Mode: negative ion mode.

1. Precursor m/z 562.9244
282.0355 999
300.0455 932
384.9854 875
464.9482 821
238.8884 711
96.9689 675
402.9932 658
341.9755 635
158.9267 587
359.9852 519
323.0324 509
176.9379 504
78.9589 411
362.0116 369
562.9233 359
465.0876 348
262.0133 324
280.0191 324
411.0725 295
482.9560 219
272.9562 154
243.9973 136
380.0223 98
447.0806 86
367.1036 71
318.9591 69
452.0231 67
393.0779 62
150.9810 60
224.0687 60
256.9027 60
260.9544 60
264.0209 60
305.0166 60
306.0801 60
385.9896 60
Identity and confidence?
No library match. Formula: undetermined. Neutral losses: H3PO4 to 464.9482. The spectrum may be mixed. tR 442 s.

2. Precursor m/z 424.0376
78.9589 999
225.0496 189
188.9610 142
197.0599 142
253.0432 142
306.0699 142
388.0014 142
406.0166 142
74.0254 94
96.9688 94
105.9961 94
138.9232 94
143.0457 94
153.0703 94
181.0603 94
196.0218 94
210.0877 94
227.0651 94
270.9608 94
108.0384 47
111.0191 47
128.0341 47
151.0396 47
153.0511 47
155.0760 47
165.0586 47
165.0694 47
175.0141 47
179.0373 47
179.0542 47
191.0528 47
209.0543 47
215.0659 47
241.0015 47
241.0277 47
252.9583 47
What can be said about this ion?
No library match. Tentative formulas, best first: C17H15ClN3O6S- (score 0.09, explains 77%). Small ions: 143.0457 C5H7N2O3-, 74.0254 C2H4NO2-. tR 446 s.

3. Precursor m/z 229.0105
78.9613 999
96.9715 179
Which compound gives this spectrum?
Ion formula probably C5H10O8P-. Another ion of the same compound would help confirm this. Some main peaks are unassigned, so the spectrum may be mixed. tR 446 s.

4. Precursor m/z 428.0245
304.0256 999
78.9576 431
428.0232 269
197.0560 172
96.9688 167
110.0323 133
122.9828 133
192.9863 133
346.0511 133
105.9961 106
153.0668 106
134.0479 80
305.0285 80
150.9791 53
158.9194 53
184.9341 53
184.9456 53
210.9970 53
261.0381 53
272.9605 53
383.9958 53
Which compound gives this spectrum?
Ion C11H16N3O11P2-, likely [M-H]- of C11H17N3O11P2; structure open. A better scan would help confirm this. tR 446 s.
Annotated peaks: 96.9688: H2O4P-; 150.9791: C3H4O5P-; 153.0668: C7H9N2O2-; 192.9863: C4H3NO8-•; 197.0560: C8H9N2O4-; 304.0256: C9H12N3O5P2-; 428.0232: precursor
Structure candidates for C11H17N3O11P2 [M-H]-, most likely first: C=COP(=O)(O)OP(=O)(O)OCC1OC(n2ccc(N)nc2=O)C(O)C1O (in silico), p=0.18; something else, p=0.82

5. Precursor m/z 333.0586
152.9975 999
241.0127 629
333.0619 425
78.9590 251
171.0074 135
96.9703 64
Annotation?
Ion C9H18O11P-, likely [M-H]- of C9H19O11P; structure open. tR 439 s.

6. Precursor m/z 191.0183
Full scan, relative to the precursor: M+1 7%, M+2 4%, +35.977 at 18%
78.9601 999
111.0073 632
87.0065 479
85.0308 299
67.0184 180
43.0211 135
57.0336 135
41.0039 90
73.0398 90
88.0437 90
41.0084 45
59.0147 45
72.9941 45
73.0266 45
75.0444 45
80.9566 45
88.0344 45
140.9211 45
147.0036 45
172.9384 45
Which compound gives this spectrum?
Likely Citric acid, O=C(O)CC(O)(CC(=O)O)C(=O)O (C6H8O7, [M-H]-). Some main peaks are unassigned, so the spectrum may be mixed. tR 447 s.

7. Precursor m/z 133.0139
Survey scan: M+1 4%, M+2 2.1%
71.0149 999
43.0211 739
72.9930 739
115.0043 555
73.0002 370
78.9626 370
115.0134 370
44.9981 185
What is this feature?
The ion is C4H5O5-. A better scan would help confirm this. tR 447 s.

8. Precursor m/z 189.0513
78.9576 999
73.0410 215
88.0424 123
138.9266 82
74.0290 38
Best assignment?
The ion is C6H9N2O5-. Some main peaks are unassigned, so the spectrum may be mixed. The spectrum may be mixed. tR 446 s.

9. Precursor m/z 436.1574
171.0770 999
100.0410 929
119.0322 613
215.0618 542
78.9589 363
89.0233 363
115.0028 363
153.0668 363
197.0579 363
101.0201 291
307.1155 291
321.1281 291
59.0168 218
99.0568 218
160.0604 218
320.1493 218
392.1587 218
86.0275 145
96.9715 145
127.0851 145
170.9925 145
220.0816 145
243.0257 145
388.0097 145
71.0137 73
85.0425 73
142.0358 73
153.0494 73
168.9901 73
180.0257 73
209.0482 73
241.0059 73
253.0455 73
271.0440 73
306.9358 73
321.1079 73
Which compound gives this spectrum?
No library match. Formula: undetermined. Neutral losses: C5H7NO3 to 307.1155. Small ions: 115.0028 C4H3O4-, 100.0410 C4H6NO2-, 99.0568 C4H7N2O-, 89.0233 C3H5O3-, 71.0137 C3H3O2-. Commonly read as 89.0233 (lactate), though other structures fit. tR 445 s.

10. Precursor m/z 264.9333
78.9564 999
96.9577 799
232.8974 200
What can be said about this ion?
Reads as inorganic or metal-containing ion. tR 447 s.

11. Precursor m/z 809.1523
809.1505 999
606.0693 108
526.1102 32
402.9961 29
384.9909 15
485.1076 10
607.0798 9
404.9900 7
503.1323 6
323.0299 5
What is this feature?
Ion formula probably C25H39N4O22P2-. tR 439 s.

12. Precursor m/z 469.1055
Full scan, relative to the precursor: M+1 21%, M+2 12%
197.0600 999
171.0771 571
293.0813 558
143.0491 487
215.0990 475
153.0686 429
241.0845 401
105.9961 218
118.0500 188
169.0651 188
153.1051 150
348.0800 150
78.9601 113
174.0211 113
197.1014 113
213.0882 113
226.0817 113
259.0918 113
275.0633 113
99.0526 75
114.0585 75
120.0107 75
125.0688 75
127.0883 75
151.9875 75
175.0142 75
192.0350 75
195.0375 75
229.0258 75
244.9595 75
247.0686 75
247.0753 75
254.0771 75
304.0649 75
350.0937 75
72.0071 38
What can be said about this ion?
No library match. Formula: undetermined. Small ions: 127.0883 C6H11N2O-, 118.0500 C4H8NO3-. tR 447 s.

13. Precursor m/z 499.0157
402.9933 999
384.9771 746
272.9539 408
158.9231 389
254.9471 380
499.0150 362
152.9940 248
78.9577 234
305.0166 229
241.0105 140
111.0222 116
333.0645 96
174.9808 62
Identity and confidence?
Reads as inorganic or metal-containing ion. tR 439 s.

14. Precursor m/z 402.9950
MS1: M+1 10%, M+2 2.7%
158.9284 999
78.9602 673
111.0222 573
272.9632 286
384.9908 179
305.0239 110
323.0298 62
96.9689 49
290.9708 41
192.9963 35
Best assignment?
The ion is C9H13N2O12P2-. tR 442 s.

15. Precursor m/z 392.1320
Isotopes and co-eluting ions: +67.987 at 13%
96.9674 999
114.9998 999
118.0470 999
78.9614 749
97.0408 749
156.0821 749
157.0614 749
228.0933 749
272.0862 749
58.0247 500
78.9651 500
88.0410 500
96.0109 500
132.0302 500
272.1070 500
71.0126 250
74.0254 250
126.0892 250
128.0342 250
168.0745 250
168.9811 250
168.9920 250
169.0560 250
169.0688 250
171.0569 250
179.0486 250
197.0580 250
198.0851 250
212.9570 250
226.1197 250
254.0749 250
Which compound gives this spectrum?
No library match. Formula: undetermined. Small ions: 157.0614 C6H9N2O3-, 156.0821 C11H10N-, 97.0408 C4H5N2O-, 88.0410 C3H6NO2-, 74.0254 C2H4NO2-. Commonly read as 74.0254 (glycinate), though other structures fit. tR 447 s.

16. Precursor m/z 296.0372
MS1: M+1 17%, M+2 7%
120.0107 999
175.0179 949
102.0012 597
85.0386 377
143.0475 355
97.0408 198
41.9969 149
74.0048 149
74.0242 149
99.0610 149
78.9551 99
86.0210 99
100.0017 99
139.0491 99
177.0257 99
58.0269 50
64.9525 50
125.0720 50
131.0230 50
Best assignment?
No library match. Formula: undetermined. Small ions: 74.0242 C2H4NO2-. tR 447 s.

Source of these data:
Organism or sample type: Homo sapiens
MS platform: ABI Sciex 6600 TripleTOF
Preparation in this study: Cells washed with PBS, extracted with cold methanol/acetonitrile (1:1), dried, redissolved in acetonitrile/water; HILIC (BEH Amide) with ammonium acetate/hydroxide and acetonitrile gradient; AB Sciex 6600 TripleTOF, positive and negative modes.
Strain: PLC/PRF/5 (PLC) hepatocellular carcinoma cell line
Genotype: circLARP2 knockout
Material: Cultured cells
This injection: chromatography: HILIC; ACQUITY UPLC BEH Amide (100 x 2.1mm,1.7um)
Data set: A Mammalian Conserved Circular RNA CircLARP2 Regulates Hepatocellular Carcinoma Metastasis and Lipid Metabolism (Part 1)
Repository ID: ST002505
